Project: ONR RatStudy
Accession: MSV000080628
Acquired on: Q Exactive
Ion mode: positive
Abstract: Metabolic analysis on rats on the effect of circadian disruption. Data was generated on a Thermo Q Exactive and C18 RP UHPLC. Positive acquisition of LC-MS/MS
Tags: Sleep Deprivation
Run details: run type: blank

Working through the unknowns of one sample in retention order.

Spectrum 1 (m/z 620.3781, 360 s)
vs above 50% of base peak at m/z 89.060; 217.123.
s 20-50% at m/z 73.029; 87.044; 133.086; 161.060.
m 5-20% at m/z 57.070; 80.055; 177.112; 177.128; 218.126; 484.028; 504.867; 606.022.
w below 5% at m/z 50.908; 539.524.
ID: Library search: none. Ranked ion formulas (unconfirmed): C34H54NO9+ (73% of fragment height). Small ions: 89.060 C4H9O2+, 87.044 C4H7O2+, 73.029 C3H5O2+, 57.070 C4H9+.

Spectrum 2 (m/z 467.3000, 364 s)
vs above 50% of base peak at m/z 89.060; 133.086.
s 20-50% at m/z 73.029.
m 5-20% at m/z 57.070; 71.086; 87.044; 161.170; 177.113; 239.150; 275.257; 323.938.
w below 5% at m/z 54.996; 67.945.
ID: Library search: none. Ranked ion formulas (unconfirmed): C26H43O7+ (81% of fragment height). Small ions: 89.060 C4H9O2+, 87.044 C4H7O2+, 73.029 C3H5O2+, 71.086 C5H11+, 57.070 C4H9+.

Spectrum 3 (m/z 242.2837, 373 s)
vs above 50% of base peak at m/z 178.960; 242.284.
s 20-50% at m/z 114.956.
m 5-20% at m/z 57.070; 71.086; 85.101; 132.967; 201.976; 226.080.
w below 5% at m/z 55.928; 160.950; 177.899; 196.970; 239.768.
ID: Ion formula C16H36N+; adduct and structure open. Much of the strong signal is not assigned to this ion.

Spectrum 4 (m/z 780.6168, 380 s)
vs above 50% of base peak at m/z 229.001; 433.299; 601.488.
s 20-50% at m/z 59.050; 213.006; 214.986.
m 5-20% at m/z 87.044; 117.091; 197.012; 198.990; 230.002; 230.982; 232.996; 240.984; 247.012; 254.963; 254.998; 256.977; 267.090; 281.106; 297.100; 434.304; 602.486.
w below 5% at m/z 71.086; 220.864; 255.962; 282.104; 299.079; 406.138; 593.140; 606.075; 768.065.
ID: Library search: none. No confident formula. Small ions: 87.044 C4H7O2+, 59.050 C3H7O+.

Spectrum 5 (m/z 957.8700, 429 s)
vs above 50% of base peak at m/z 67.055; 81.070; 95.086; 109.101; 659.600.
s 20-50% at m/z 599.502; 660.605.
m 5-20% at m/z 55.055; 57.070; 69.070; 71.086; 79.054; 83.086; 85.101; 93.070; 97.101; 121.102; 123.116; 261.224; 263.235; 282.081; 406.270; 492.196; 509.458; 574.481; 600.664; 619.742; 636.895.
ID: Tentative composition C61H114NO6+.

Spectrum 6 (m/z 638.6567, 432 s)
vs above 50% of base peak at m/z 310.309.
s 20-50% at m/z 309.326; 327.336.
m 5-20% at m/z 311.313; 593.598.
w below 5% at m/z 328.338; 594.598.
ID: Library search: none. Ranked ion formulas (unconfirmed): C40H84N3O2+ (69% of fragment height). Precursor loses C2H7N to 593.598.

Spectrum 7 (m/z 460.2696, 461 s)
vs above 50% of base peak at m/z 119.086.
s 20-50% at m/z 90.977; 135.081.
m 5-20% at m/z 80.948; 82.945; 120.089.
w below 5% at m/z 64.978; 69.034; 89.060; 107.085; 107.967; 133.085; 158.964; 184.889; 281.137; 415.208.
ID: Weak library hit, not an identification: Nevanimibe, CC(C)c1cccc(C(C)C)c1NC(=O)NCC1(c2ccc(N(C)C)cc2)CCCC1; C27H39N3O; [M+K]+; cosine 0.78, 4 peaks. No confident formula. Small ions: 119.086 C9H11+.

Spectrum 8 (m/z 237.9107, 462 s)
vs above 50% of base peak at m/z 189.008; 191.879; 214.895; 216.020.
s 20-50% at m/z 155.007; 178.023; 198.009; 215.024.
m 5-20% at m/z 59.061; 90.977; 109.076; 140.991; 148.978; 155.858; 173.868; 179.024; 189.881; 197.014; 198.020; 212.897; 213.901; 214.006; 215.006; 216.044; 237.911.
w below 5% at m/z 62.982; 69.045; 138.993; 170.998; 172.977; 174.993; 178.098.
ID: Reads as inorganic or metal-containing ion. A better scan would help confirm this. Confidence 0.78.
